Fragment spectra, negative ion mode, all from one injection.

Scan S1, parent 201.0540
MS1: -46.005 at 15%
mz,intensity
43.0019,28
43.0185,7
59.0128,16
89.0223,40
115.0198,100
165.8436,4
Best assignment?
Low-mass fragments fit 59.0128 C2H3O2-, 43.0185 C2H3O-. Eluted at 4.0 min.

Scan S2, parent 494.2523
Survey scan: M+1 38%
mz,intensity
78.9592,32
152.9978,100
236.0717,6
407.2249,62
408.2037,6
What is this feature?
Likely the lipid LPS 16:1 (C22H42NO9P, [M-H]-). (p = 0.90). Eluted at 4.0 min.

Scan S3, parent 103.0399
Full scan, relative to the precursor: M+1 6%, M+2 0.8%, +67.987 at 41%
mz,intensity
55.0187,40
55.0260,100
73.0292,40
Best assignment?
Losses from the precursor: CH2O to 73.0292. Ion C4H7O3-, likely [M-H]- of C4H8O3; structure open. Much of the strong signal is not assigned to this ion. Eluted at 4.0 min.

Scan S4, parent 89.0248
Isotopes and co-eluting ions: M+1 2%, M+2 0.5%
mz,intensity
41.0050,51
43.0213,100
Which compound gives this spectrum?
Ion formula C3H5O3-; adduct and structure open. This scan alone may not settle the call. Eluted at 3.8 min.

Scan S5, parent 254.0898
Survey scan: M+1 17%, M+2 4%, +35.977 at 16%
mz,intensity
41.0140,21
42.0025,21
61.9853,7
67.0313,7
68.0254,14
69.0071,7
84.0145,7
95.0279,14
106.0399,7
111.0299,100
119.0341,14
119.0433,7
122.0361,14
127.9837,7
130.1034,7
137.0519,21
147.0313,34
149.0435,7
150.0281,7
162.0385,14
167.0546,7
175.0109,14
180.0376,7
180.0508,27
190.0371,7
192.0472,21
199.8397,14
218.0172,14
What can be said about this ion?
Tentative composition C9H12N5O4-. This scan alone may not settle the call. (p = 0.83). Eluted at 4.0 min.

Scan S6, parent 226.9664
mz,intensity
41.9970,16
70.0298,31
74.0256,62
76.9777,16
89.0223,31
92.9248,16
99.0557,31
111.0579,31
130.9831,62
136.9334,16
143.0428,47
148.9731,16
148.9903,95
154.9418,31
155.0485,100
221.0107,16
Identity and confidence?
Not annotated. The spectrum may be mixed. Eluted at 3.8 min.

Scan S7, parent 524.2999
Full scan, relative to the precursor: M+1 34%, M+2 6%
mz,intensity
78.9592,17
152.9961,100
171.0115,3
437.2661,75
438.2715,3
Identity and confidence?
Likely the lipid LPS 18:0 (C24H48NO9P, [M-H]-). (p = 0.86). Eluted at 3.9 min.

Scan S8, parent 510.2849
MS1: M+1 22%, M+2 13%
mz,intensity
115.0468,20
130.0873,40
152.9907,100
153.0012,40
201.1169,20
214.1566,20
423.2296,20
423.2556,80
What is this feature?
A weak lead: LPS 17:0, C23H46NO9P, [M-H]-. (p = 0.65). Eluted at 3.9 min.

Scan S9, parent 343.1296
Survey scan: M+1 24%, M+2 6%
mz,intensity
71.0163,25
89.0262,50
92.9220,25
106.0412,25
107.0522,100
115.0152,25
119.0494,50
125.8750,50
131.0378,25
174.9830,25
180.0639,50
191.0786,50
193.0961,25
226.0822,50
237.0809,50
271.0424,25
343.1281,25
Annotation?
Tentative composition C18H19N2O5-. Much of the strong signal is not assigned to this ion. Eluted at 3.8 min.

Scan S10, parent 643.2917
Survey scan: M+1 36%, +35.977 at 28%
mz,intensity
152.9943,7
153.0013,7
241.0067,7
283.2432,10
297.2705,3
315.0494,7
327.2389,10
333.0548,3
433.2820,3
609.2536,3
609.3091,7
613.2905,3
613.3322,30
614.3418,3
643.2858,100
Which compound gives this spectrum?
Tentative composition C29H49NaO12P-. This ion alone may not settle the call. Eluted at 4.0 min.

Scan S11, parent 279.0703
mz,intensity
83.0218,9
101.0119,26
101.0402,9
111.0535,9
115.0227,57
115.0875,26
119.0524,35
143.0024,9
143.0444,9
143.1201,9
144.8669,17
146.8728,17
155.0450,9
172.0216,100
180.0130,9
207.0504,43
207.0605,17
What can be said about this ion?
Low-mass fragments fit 115.0875 C5H11N2O-, 101.0402 C8H5-. Eluted at 3.8 min.

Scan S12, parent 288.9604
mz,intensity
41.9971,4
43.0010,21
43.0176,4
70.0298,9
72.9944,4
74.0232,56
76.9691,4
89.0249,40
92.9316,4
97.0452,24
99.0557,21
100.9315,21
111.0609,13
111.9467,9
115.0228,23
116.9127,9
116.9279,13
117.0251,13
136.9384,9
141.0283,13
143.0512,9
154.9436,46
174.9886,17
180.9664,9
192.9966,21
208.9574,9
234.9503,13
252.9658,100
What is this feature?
Low-mass fragments fit 70.0298 C3H4NO-. Eluted at 3.8 min.

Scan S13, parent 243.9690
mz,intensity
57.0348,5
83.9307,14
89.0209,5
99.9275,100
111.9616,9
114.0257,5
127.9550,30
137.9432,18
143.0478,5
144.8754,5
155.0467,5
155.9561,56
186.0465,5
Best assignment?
Reads as inorganic or metal-containing ion. (p = 0.80). Eluted at 3.8 min.

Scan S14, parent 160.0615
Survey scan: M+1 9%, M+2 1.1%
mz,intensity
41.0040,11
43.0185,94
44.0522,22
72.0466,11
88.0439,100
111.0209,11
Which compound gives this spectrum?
Ion C6H10NO4-, likely [M-H]- of C6H11NO4; structure open. Much of the strong signal is not assigned to this ion. Eluted at 3.8 min.

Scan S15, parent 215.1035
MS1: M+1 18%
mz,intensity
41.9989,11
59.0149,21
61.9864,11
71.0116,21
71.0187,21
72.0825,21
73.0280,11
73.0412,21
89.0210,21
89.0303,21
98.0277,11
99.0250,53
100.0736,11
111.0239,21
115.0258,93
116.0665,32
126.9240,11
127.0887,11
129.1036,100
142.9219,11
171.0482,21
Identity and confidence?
Losses from the precursor: C3H2O3 to 129.1036. Ion formula C9H15N2O4-; adduct and structure open. Eluted at 4.0 min.

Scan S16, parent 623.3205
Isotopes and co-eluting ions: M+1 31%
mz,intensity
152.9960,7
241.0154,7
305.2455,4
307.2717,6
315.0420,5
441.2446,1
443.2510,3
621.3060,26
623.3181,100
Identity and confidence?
Ion formula C29H52O12P-; adduct and structure open. This scan alone may not settle the call. Eluted at 4.0 min.

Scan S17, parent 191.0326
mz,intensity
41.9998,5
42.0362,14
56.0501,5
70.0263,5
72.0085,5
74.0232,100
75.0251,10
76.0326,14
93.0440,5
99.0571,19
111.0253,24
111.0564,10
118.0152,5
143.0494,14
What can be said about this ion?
Low-mass fragments fit 111.0564 C5H7N2O-. Eluted at 3.8 min.

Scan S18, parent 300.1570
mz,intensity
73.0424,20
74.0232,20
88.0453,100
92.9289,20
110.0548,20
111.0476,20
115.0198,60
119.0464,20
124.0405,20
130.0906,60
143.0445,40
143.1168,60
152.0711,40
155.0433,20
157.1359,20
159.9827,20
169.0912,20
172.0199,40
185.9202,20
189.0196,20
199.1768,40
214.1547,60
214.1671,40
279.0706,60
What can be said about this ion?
Losses from the precursor: C3H2O3 to 214.1547. Tentative composition C13H22N3O5-. This scan alone may not settle the call. Much of the strong signal is not assigned to this ion. Eluted at 3.9 min.

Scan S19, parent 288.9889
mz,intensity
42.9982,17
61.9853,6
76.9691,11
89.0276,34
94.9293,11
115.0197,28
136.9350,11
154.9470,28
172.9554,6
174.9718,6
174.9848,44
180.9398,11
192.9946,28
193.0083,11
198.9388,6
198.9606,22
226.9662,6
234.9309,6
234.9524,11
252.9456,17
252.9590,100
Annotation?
Reads as inorganic or metal-containing ion. (p = 0.80). Eluted at 3.9 min.

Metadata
Species: Homo sapiens
Mass spectrometer: ABI Sciex 6600 TripleTOF
Material: Cultured cells
Genotype: wild type
Strain: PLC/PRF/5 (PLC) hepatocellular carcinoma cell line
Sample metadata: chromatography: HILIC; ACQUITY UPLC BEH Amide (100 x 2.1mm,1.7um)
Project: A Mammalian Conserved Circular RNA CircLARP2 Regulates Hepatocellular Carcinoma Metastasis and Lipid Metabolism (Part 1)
